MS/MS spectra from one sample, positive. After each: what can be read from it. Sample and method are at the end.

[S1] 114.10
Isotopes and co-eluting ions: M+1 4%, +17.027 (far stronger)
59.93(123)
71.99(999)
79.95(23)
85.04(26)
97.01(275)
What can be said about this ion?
Ion formula probably C5H12N3+. The call may need more than this one scan. Elutes at 5.2 min. CE 35.

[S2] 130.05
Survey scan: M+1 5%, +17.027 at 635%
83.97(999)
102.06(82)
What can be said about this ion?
Ion formula probably C5H8NO3+. The call may need more than this one scan. Elutes at 5.9 min. CE 35.

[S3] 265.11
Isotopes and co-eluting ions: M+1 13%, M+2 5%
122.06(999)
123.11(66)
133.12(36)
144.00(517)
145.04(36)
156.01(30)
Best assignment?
[M]+ of C12H17N4OS; best candidate, uncertain: Thiamine, Cc1ncc(C[n+]2csc(CCO)c2C)c(N)n1. The call may need more than this one scan. Confidence 0.50. Elutes at 6.0 min. CE 35.
Structure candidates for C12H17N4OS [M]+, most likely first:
- Thiamine, Cc1ncc(C[n+]2csc(CCO)c2C)c(N)n1: 0.50
- Cc1ncc(C[n+]2csc(C)c2CCO)c(N)n1: 0.04
- none of these: 0.46

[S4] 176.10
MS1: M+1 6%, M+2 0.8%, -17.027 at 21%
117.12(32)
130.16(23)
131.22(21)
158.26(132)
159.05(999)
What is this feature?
Ion formula probably C6H14N3O3+. The call may need more than this one scan. Elutes at 6.2 min. CE 35.

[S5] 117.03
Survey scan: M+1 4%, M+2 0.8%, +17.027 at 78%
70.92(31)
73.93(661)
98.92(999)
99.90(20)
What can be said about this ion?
Ion formula probably C3H5N2O3+. The call may need more than this one scan. Elutes at 6.3 min. CE 35.

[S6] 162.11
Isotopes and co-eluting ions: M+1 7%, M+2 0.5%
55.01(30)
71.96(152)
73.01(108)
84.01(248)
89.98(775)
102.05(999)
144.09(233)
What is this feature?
Ion formula probably C7H16NO3+. The call may need more than this one scan. Elutes at 6.9 min. CE 35.

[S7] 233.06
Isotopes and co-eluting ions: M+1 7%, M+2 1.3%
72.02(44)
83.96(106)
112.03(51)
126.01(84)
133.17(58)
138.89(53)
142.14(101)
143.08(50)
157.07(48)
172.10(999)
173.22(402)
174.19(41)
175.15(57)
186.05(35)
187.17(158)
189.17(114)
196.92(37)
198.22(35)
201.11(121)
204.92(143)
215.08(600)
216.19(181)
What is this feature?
Ion formula probably C7H14NaO7+. The call may need more than this one scan. Elutes at 7.0 min. CE 35.

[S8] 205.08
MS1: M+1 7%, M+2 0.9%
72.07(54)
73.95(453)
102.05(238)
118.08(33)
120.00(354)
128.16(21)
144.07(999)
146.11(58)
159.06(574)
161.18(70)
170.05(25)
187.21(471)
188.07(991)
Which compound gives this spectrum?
Ion formula probably C7H13N2O5+. The call may need more than this one scan. Elutes at 7.1 min. CE 35.

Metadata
Listed for the study as a whole: Medicago truncatula, blank sample
Mass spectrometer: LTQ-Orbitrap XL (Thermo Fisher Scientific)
Sample: treatment: 34S-labeled; organism: Medicago truncatula; tissue: shoot; cultivar: Jemalong A17
Study: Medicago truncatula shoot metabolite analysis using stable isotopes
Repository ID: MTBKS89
